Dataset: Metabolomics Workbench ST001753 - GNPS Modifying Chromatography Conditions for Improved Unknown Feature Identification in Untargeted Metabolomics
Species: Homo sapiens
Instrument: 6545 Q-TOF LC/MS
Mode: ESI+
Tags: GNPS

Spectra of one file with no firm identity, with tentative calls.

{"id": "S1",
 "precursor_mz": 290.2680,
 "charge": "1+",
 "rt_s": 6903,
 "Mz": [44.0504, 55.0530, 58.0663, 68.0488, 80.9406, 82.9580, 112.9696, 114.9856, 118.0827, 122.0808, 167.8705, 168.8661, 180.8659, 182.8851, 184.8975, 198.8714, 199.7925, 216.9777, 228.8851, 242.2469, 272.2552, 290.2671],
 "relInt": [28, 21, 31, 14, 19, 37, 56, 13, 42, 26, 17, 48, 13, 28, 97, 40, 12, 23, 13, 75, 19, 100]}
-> Tentative composition C16H36NO3+. Some main peaks are unassigned, so the spectrum may be mixed.

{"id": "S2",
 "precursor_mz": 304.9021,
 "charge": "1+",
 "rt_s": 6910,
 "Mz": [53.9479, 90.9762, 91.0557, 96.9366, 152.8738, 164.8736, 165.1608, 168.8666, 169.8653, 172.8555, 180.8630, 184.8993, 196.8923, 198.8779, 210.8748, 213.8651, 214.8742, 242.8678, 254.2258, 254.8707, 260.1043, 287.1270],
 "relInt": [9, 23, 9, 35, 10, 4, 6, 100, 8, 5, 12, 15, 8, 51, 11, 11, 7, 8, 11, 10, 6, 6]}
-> Likely inorganic or metal-containing ion. (p = 0.80)

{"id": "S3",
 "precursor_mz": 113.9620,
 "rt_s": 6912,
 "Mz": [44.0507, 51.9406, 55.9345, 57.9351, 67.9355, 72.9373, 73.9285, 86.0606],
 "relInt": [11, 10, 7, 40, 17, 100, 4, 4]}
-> Likely inorganic or metal-containing ion. (p = 0.80)

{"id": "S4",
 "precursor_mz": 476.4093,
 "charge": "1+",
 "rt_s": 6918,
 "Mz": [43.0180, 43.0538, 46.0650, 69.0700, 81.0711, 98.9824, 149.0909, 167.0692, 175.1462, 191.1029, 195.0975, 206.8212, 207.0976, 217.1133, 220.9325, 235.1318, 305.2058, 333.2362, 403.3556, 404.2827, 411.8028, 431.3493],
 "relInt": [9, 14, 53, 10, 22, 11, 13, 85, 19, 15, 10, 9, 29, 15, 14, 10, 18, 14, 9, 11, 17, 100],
 "ann": ["C2H3O+", "C3H7+", "C2H8N+", "C5H9+", "", "", "", "C9H11O3+", "", "", "", "", "", "", "", "C14H19O3+", "", "", "C27H47O2+", "", "", "C28H47O3+"]}
-> Tentative composition C30H54NO3+. (p = 0.81)

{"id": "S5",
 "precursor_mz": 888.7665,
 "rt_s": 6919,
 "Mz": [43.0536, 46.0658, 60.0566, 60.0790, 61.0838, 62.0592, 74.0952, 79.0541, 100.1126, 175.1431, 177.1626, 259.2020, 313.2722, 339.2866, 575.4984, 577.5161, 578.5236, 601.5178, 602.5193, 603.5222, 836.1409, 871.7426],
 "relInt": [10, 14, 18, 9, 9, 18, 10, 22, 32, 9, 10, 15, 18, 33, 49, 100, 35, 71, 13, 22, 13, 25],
 "ann": ["C3H7+", "C2H8N+", "", "", "", "C2H8NO+", "C4H12N+", "C6H7+", "C6H14N+", "", "C13H21+", "", "C19H37O3+", "C21H39O3+", "C37H67O4+", "C37H69O4+", "", "C39H69O4+", "", "", "", "C55H99O7+"]}
-> Tentative composition C55H102NO7+. (p = 0.54)

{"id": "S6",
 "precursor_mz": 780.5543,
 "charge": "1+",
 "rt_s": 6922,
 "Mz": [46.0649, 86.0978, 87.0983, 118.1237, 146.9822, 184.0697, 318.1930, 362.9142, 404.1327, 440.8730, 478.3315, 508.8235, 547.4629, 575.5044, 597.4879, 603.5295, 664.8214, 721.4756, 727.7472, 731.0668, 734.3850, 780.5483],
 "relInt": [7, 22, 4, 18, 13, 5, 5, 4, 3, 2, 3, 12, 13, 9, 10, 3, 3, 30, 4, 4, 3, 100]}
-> Tentative composition C44H79NO8P+. A better scan would help confirm this.

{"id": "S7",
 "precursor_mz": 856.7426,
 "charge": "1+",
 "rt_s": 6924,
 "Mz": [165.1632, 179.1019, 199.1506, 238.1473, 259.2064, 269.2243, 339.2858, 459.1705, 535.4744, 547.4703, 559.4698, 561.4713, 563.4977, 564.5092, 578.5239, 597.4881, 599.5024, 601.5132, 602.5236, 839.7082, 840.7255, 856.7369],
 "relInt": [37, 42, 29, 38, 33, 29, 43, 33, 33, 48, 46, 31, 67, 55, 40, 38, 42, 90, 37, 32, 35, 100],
 "ann": ["C12H21+", "", "", "", "C18H27O+", "C20H29+", "", "", "", "C35H63O4+", "C36H63O4+", "", "C36H67O4+", "", "", "C39H65O4+", "C39H67O4+", "C39H69O4+", "", "C54H95O6+", "", "precursor"]}
-> Tentative composition C54H98NO6+. Class: Glycerolipids. (p = 0.57)

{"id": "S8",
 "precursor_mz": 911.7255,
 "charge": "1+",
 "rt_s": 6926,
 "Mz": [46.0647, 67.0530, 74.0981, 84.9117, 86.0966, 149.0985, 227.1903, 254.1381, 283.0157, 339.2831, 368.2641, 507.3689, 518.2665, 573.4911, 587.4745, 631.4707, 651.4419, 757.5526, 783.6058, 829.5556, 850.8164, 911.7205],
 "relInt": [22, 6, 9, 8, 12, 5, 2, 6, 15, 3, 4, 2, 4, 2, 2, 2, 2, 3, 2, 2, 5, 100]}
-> Fragments with one fitting formula: 86.0966 C5H12N+, 46.0647 C2H8N+. Possible markers: 86.0966 (leucine or isoleucine immonium). No formula scored well. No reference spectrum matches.

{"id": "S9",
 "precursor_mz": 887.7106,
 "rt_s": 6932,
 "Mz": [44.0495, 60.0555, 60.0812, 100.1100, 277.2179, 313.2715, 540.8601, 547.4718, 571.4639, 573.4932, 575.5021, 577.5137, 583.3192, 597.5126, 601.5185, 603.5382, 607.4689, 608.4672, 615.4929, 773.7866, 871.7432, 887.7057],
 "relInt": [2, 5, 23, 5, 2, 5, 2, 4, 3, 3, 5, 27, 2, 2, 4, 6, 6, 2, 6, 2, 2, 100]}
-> Fragments with one fitting formula: 60.0812 C3H10N+, 44.0495 C2H6N+. No formula scored well. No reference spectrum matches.

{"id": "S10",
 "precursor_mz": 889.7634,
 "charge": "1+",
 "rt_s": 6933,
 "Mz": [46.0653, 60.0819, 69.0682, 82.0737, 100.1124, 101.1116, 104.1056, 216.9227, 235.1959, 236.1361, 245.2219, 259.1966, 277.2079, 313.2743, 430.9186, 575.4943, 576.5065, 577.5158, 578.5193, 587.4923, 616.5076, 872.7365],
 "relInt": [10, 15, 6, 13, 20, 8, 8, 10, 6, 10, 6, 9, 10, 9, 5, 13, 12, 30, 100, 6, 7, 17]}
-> Tentative composition C59H101O5+. Some main peaks are unassigned, so the spectrum may be mixed.

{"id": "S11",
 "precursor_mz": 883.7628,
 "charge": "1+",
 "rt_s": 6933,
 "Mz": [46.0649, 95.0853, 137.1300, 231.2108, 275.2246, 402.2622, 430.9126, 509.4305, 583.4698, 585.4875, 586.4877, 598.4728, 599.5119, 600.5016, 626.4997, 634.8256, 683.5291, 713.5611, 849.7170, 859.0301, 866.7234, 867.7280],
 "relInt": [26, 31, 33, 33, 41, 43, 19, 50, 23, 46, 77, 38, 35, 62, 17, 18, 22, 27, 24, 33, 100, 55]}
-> Fragments with one fitting formula: 95.0853 C7H11+, 46.0649 C2H8N+. No formula scored well. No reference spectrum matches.

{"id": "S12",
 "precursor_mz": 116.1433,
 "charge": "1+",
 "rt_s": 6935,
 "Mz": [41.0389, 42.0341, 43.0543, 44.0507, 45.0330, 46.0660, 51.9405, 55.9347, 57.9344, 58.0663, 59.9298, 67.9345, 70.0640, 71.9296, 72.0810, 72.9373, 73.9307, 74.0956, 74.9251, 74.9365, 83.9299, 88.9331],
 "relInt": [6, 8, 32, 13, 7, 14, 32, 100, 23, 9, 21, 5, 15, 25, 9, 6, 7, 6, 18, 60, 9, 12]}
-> C7H18N+; most likely C7H17N as [M+H]+. No structure assigned. Some main peaks are unassigned, so the spectrum may be mixed.

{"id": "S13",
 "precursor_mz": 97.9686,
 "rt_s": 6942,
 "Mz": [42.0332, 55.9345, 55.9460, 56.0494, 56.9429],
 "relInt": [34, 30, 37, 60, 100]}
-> Likely inorganic or metal-containing ion. A better scan would help confirm this. (p = 0.67)

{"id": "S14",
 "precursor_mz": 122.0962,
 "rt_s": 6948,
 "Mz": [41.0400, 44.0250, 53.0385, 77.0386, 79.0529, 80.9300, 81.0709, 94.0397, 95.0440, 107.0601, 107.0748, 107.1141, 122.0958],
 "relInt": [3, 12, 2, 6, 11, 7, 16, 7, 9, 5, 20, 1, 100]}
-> Composition C8H12N+; not identified further.

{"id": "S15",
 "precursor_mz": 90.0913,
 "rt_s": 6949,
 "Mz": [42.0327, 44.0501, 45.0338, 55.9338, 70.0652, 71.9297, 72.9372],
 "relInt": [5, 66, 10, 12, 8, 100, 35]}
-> C4H12NO+; most likely C4H11NO as [M+H]+. No structure assigned. Some main peaks are unassigned, so the spectrum may be mixed.

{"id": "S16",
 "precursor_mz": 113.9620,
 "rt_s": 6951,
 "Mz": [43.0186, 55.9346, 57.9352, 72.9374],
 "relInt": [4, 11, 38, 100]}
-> Likely inorganic or metal-containing ion. (p = 0.80)

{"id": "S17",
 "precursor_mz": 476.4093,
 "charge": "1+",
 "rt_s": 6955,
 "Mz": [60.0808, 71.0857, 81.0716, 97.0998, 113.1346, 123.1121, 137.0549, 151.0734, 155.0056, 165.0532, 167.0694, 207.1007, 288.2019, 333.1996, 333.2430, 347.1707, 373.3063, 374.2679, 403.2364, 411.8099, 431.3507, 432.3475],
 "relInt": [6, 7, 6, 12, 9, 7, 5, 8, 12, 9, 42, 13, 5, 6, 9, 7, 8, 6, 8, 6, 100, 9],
 "ann": ["C3H10N+", "C5H11+", "", "C7H13+", "", "", "", "", "", "C9H9O3+", "C9H11O3+", "C12H15O3+", "", "", "C21H33O3+", "", "C25H41O2+", "", "", "", "C28H47O3+", "C27H46NO3+"]}
-> Tentative composition C30H54NO3+. (p = 0.81)

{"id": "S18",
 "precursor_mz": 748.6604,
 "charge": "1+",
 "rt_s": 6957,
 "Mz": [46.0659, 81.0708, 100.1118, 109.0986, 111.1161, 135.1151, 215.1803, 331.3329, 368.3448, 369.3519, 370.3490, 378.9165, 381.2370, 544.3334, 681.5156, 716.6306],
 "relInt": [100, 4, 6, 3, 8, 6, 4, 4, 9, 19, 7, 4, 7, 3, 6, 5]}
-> Fragments with one fitting formula: 111.1161 C8H15+, 100.1118 C6H14N+, 46.0659 C2H8N+. No formula scored well. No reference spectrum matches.

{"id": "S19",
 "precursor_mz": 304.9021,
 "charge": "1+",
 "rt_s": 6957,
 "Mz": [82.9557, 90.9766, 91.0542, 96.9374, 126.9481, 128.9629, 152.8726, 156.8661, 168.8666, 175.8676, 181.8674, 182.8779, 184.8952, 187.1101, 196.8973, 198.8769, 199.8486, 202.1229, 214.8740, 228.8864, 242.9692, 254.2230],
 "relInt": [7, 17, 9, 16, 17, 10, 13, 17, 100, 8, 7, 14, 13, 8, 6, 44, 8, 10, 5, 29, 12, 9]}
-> Likely inorganic or metal-containing ion. (p = 0.80)

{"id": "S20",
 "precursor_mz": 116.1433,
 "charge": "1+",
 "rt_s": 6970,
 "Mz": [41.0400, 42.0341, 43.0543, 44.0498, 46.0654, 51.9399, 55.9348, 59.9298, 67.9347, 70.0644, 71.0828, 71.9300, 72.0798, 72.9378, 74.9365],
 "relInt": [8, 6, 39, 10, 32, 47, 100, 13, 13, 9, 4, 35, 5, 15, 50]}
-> C7H18N+; most likely C7H17N as [M+H]+. No structure assigned. Some main peaks are unassigned, so the spectrum may be mixed.

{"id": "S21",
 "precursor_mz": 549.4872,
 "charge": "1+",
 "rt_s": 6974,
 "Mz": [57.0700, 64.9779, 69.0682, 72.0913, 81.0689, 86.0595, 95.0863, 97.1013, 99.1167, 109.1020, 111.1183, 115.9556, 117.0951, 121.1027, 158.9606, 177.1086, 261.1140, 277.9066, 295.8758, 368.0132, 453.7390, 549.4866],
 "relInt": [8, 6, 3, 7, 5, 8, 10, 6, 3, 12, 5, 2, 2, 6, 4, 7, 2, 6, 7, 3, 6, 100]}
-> Tentative composition C35H65O4+. A better scan would help confirm this.

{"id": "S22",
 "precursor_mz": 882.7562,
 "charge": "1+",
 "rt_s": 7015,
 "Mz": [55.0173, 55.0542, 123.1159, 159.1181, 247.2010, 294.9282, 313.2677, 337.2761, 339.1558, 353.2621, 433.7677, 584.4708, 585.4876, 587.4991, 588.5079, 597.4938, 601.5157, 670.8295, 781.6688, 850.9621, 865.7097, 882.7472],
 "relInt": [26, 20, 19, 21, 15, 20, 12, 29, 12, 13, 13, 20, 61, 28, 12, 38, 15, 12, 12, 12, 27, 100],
 "ann": ["C3H3O+", "C4H7+", "C9H15+", "", "", "", "", "", "C21H23O4+", "", "", "C37H62NO4+", "C38H65O4+", "C38H67O4+", "", "", "C39H69O4+", "", "C51H89O5+", "", "", "precursor"]}
-> Tentative composition C56H100NO6+. Class: Glycerolipids. (p = 0.88)
